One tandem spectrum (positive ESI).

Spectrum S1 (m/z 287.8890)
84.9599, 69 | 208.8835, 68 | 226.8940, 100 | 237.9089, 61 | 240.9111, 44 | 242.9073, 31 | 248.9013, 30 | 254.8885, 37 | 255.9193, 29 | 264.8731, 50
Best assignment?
Likely inorganic or metal-containing ion. (p = 0.80). Observed at 467 s.

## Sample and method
Species: Mus musculus
Acquired on: Q-Exactive
Study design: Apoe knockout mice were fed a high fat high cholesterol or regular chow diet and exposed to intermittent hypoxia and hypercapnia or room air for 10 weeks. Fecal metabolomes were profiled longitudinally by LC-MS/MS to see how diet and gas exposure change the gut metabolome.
Genotype: Apoe knockout
Material: feces
Study: ApoEKO IHC mousegut
Repository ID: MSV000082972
